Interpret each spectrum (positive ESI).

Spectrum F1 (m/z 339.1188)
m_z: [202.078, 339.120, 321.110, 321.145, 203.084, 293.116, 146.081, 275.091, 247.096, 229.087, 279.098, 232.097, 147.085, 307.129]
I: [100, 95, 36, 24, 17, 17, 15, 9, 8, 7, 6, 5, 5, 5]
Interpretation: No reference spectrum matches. No formula scored well. Fragments with one fitting formula: 146.081 C6H12NO3+. Observed at 2.2 min.

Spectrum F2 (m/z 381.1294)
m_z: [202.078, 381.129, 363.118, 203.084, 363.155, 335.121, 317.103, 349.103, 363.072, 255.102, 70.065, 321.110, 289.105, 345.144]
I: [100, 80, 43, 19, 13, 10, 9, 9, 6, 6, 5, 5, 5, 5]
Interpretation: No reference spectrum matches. Ranked ion formulas (unconfirmed): C17H21N2O8+ 0.97. The first would be C17H20N2O8 as [M+H]+. Under C17H21N2O8+: fragment formulas: 363.118 C17H19N2O7+, 349.103 C16H17N2O7+, 255.102 C16H15O3+, 70.065 C4H8N+. Losses from the precursor: H2O to 363.118. Observed at 2.5 min.

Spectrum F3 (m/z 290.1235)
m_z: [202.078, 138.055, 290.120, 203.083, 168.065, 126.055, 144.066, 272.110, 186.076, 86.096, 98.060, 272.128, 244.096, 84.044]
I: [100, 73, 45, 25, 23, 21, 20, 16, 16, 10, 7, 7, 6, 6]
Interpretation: C12H20NO7+; most likely C12H19NO7 as [M+H]+. No structure assigned. Estimated probability 0.74. Observed at 2.9 min.
Structure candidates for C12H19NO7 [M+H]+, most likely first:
  CC(=O)N(C(=O)C1CC1)C1C(O)OC(CO)C(O)C1O (in silico): 0.09
  C=C(C)C(=O)OC1OC(CO)C(O)C(O)C1NC(C)=O: 0.07
  C=C(C)C(=O)OCC1OC(O)C(NC(C)=O)C(O)C1O: 0.04
  other: 0.80
Assigned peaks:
  m/z 84.044 C4H6NO+
  m/z 86.096 C5H12N+
  m/z 98.060 C5H8NO+
  m/z 126.055 C6H8NO2+
  m/z 138.055 C7H8NO2+
  m/z 144.066 C6H10NO3+
  m/z 168.065 C8H10NO3+
  m/z 186.076 C8H12NO4+

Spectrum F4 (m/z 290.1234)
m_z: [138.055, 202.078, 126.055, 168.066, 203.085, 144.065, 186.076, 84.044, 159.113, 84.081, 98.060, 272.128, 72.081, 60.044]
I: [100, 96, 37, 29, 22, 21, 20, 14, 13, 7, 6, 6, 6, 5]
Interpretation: C12H20NO7+; most likely C12H19NO7 as [M+H]+. No structure assigned. Estimated probability 0.75. Observed at 2.2 min.
Structure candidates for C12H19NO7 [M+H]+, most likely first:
  CC(=O)N(C(=O)C1CC1)C1C(O)OC(CO)C(O)C1O (in silico): 0.09
  C=C(C)C(=O)OC1OC(CO)C(O)C(O)C1NC(C)=O: 0.07
  C=C(C)C(=O)OCC1OC(O)C(NC(C)=O)C(O)C1O: 0.04
  other: 0.80
Assigned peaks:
  m/z 60.044 C2H6NO+
  m/z 72.081 C4H10N+
  m/z 84.044 C4H6NO+
  m/z 84.081 C5H10N+
  m/z 98.060 C5H8NO+
  m/z 126.055 C6H8NO2+
  m/z 138.055 C7H8NO2+
  m/z 144.065 C6H10NO3+
  m/z 168.066 C8H10NO3+
  m/z 186.076 C8H12NO4+

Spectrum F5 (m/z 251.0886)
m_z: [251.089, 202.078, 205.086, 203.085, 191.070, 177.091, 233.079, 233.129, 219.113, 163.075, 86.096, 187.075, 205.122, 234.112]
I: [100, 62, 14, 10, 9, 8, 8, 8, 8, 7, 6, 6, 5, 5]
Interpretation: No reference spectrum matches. No formula scored well. Losses from the precursor: H2O to 233.079. Fragments with one fitting formula: 86.096 C5H12N+. Observed at 3.1 min.

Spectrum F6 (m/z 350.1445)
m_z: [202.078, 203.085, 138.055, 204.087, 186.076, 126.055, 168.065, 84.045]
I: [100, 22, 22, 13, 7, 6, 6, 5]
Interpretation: Tentative composition C14H24NO9+. Much of the strong signal is not assigned to this ion. Observed at 1.3 min.

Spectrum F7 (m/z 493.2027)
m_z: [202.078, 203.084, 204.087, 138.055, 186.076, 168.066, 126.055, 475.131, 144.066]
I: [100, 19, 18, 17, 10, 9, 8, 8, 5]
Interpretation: C20H33N2O12+; most likely C20H32N2O12 as [M+H]+. No structure assigned. This scan alone may not settle the call. Estimated probability 0.86. Observed at 2.4 min.
Assigned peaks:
  m/z 126.055 C6H8NO2+
  m/z 138.055 C7H8NO2+
  m/z 144.066 C6H10NO3+
  m/z 168.066 C8H10NO3+
  m/z 186.076 C8H12NO4+
  m/z 204.087 C8H14NO5+

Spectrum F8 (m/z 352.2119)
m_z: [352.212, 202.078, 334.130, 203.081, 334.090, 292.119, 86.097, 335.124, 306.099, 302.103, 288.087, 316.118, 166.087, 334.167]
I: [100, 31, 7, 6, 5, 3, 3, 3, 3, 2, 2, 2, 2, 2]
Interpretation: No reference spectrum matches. No formula scored well. Fragments with one fitting formula: 166.087 C9H12NO2+, 86.097 C5H12N+. Observed at 2.8 min.

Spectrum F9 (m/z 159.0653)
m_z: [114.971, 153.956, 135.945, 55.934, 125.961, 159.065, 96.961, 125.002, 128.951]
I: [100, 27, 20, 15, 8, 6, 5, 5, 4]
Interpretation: Tentative composition C7H11O4+. This ion alone may not settle the call. Much of the strong signal is not assigned to this ion. Observed at 1.2 min.

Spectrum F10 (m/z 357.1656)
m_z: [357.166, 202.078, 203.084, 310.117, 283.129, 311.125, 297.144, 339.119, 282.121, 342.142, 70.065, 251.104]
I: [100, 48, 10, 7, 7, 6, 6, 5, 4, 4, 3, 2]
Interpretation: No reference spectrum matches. Ranked ion formulas (unconfirmed): C16H25N2O7+ 0.65. The first would be C16H24N2O7 as [M+H]+. Under C16H25N2O7+: main product ions: 311.125 C14H19N2O6+, 297.144 C14H21N2O5+, 283.129 C13H19N2O5+, 70.065 C4H8N+. Losses from the precursor: C2H6O to 311.125, C2H4O2 to 297.144. Observed at 2.1 min.

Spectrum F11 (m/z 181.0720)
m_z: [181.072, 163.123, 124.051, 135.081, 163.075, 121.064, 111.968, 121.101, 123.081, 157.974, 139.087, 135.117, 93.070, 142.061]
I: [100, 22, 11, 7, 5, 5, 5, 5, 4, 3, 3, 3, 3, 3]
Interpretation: Tentative composition C7H9N4O2+. The call may need more than this one scan. Observed at 2.3 min.

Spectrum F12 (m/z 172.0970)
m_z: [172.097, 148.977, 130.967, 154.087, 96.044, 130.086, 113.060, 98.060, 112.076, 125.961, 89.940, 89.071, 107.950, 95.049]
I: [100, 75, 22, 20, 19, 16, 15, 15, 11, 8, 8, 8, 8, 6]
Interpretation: Tentative composition C8H14NO3+. Observed at 1.5 min.

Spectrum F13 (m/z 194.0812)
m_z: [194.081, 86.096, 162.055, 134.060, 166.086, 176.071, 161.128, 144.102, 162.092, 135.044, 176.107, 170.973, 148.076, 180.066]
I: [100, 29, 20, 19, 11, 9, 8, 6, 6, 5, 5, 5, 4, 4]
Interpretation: Ion formula C10H12NO3+; adduct and structure open. Estimated probability 0.99. Observed at 2.6 min.
Assigned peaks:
  m/z 134.060 C8H8NO+ loss of C2H4O2
  m/z 135.044 C8H7O2+ loss of C2H5NO
  m/z 148.076 C9H10NO+ loss of CH2O2
  m/z 162.055 C9H8NO2+ loss of CH4O
  m/z 166.086 C9H12NO2+ loss of CO
  m/z 176.071 C10H10NO2+ loss of H2O
  m/z 180.066 C9H10NO3+ loss of CH2
  m/z 194.081 C10H12NO3+ precursor

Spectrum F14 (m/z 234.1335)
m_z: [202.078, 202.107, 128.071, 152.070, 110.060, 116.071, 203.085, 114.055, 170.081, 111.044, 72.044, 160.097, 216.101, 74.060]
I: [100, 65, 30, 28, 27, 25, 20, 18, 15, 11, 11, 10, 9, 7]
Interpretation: C10H20NO5+; most likely C10H19NO5 as [M+H]+. No structure assigned. Estimated probability 0.91. Observed at 2.6 min.
Assigned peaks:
  m/z 72.044 C3H6NO+
  m/z 74.060 C3H8NO+
  m/z 110.060 C6H8NO+
  m/z 111.044 C6H7O2+
  m/z 114.055 C5H8NO2+
  m/z 116.071 C5H10NO2+
  m/z 128.071 C6H10NO2+
  m/z 152.070 C8H10NO2+ loss of C2H10O3
  m/z 160.097 C7H14NO3+ loss of C3H6O2
  m/z 170.081 C8H12NO3+ loss of C2H8O2
  m/z 202.107 C9H16NO4+ loss of CH4O

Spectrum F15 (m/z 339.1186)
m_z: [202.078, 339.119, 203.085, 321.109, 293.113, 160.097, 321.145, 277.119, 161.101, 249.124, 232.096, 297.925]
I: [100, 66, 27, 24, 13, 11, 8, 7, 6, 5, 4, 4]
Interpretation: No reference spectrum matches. No formula scored well. Losses from the precursor: CH2O2 to 293.113. Fragments with one fitting formula: 160.097 C7H14NO3+. Observed at 1.7 min.

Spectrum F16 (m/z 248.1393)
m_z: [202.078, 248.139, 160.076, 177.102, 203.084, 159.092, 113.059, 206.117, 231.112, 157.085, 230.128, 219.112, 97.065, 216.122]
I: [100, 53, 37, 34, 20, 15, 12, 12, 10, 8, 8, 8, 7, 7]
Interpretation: Tentative composition C13H18N3O2+. This ion alone may not settle the call. Estimated probability 0.70. Observed at 2.7 min.
Assigned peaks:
  m/z 97.065 C6H9O+
  m/z 113.059 C6H9O2+
  m/z 159.092 C10H11N2+ loss of C3H7NO2
  m/z 160.076 C10H10NO+ loss of C3H8N2O
  m/z 177.102 C10H13N2O+ loss of C3H5NO
  m/z 206.117 C12H16NO2+ loss of CH2N2
  m/z 230.128 C13H16N3O+ loss of H2O
  m/z 231.112 C13H15N2O2+ loss of NH3
  m/z 248.139 C13H18N3O2+ precursor

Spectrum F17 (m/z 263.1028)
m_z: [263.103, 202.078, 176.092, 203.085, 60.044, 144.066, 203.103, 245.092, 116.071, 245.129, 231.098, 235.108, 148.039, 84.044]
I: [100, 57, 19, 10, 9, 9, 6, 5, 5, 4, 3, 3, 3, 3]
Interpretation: Tentative composition C13H15N2O4+. This ion alone may not settle the call. Observed at 1.7 min.

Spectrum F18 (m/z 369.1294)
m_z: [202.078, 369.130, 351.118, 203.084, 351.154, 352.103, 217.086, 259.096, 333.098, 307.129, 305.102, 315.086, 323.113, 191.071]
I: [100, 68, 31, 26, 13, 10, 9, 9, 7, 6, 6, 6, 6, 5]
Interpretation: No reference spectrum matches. Ranked ion formulas (unconfirmed): C16H21N2O8+ 0.90. The first would be C16H20N2O8 as [M+H]+. Under C16H21N2O8+: fragment formulas: 352.103 C16H18NO8+, 351.118 C16H19N2O7+, 307.129 C15H19N2O5+, 259.096 C15H15O4+, 217.086 C13H13O3+, 191.071 C11H11O3+. Losses from the precursor: H2O to 351.118. Observed at 2.3 min.

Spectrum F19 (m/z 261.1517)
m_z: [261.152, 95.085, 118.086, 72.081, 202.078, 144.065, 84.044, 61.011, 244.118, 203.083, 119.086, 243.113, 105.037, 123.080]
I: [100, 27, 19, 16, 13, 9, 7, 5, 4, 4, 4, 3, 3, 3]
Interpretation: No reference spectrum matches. No formula scored well. Fragments with one fitting formula: 118.086 C5H12NO2+, 95.085 C7H11+, 72.081 C4H10N+. Observed at 2.3 min.

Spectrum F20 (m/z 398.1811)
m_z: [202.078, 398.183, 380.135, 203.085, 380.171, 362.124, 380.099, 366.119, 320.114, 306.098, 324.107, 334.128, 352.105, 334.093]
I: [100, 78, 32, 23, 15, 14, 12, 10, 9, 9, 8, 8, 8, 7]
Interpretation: Tentative composition C19H28NO8+. Estimated probability 0.54. Observed at 2.9 min.
Assigned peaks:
  m/z 320.114 C16H18NO6+ loss of C3H10O2
  m/z 324.107 C15H18NO7+ loss of C4H10O
  m/z 334.128 C17H20NO6+ loss of C2H8O2
  m/z 380.171 C19H26NO7+ loss of H2O
  m/z 398.183 C19H28NO8+ precursor

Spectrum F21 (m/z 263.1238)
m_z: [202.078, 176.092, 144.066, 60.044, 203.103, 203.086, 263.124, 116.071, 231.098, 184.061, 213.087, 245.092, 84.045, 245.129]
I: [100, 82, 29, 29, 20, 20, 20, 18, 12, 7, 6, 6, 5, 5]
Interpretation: C10H19N2O6+; most likely C10H18N2O6 as [M+H]+. No structure assigned. Estimated probability 0.93. Observed at 1.8 min.
Structure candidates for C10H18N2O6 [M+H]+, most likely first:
  COC(=O)CCC(NC(=O)C(N)CO)C(=O)OC (in silico): 0.16
  other: 0.84
Assigned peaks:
  m/z 60.044 C2H6NO+
  m/z 84.045 C4H6NO+
  m/z 116.071 C5H10NO2+
  m/z 144.066 C6H10NO3+
  m/z 176.092 C7H14NO4+ loss of C3H5NO2
  m/z 184.061 C8H10NO4+ loss of C2H9NO2
  m/z 203.103 C8H15N2O4+ loss of C2H4O2
  m/z 213.087 C9H13N2O4+ loss of CH6O2
  m/z 231.098 C9H15N2O5+ loss of CH4O
  m/z 263.124 C10H19N2O6+ precursor

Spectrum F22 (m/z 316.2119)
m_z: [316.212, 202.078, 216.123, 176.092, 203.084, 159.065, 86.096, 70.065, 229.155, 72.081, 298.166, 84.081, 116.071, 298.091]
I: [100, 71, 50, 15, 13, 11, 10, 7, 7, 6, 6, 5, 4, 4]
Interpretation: C16H30NO5+; most likely C16H29NO5 as [M+H]+. No structure assigned. Estimated probability 0.74. Observed at 2.7 min.
Structure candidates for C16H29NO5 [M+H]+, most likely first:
  COC(=O)CCC(=O)OCCN1C(C)(C)CC(O)CC1(C)C: 0.45
  C=C(CC(=O)OC)OOCCN1C(C)(C)CC(O)CC1(C)C: 0.05
  other: 0.50
Assigned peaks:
  m/z 70.065 C4H8N+
  m/z 72.081 C4H10N+
  m/z 84.081 C5H10N+
  m/z 86.096 C5H12N+
  m/z 116.071 C5H10NO2+
  m/z 159.065 C7H11O4+
  m/z 176.092 C7H14NO4+
  m/z 216.123 C10H18NO4+
  m/z 316.212 C16H30NO5+ precursor

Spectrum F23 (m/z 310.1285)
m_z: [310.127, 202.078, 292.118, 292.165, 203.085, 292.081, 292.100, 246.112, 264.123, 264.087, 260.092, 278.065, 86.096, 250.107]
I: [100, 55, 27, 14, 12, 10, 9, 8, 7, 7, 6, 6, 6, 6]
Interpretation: C15H20NO6+; most likely C15H19NO6 as [M+H]+. No structure assigned. Observed at 2.8 min.

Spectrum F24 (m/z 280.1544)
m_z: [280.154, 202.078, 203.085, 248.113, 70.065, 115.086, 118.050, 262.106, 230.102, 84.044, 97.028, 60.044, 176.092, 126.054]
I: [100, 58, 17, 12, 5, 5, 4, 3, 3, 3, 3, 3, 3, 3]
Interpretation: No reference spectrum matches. No formula scored well. Fragments with one fitting formula: 118.050 C4H8NO3+, 115.086 C5H11N2O+, 84.044 C4H6NO+, 70.065 C4H8N+. Observed at 1.5 min.

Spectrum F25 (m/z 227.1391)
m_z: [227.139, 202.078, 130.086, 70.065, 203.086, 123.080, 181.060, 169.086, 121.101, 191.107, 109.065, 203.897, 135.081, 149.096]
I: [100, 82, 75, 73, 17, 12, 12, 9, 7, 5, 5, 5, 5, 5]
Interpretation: C11H19N2O3+; most likely C11H18N2O3 as [M+H]+. No structure assigned. Estimated probability 0.98. Observed at 2.0 min.
Assigned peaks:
  m/z 70.065 C4H8N+
  m/z 109.065 C7H9O+
  m/z 121.101 C9H13+
  m/z 130.086 C6H12NO2+ loss of C5H7NO
  m/z 135.081 C9H11O+ loss of C2H8N2O2
  m/z 149.096 C10H13O+ loss of CH6N2O2
  m/z 169.086 C9H13O3+ loss of C2H6N2
  m/z 227.139 C11H19N2O3+ precursor

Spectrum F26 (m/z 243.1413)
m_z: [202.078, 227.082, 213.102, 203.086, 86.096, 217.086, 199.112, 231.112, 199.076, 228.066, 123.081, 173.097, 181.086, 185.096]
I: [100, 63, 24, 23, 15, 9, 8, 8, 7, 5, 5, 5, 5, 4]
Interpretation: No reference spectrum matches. No formula scored well. Fragments with one fitting formula: 86.096 C5H12N+. Observed at 2.7 min.

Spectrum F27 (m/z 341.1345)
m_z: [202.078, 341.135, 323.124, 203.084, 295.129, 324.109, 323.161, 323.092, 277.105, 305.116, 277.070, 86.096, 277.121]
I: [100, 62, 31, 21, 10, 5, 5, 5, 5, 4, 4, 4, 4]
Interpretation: Tentative composition C15H21N2O7+. This ion alone may not settle the call. Observed at 2.1 min.

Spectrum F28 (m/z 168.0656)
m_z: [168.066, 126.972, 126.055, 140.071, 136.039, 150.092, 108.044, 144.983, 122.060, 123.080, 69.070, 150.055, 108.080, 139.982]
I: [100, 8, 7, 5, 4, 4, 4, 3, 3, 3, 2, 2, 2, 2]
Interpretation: Ion formula C8H10NO3+; adduct and structure open. Estimated probability 0.93. Observed at 2.6 min.
Assigned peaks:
  m/z 69.070 C5H9+ loss of C3HNO3
  m/z 108.044 C6H6NO+ loss of C2H4O2
  m/z 122.060 C7H8NO+ loss of CH2O2
  m/z 126.055 C6H8NO2+ loss of C2H2O
  m/z 136.039 C7H6NO2+ loss of CH4O
  m/z 140.071 C7H10NO2+ loss of CO
  m/z 150.055 C8H8NO2+ loss of H2O
  m/z 168.066 C8H10NO3+ precursor

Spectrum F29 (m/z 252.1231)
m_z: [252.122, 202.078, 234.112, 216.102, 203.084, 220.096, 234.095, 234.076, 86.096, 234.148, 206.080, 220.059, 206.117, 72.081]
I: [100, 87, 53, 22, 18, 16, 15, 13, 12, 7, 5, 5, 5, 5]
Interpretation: C13H18NO4+; most likely C13H17NO4 as [M+H]+. No structure assigned. Observed at 2.7 min.

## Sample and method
Listed for the study as a whole: Synechococcus, environmental samples
Mass spectrometer: Orbitrap Exploris 480
This injection: method: Pos mode, MS2, Orbitrap Exploris 480, C18; material: DOM extract with low algal extract (5 ug)
Data set: DOM Interlab Ring Trial LCMS - Lab 26
Keywords: LCMS, DOM, Algal, Interlab
Repository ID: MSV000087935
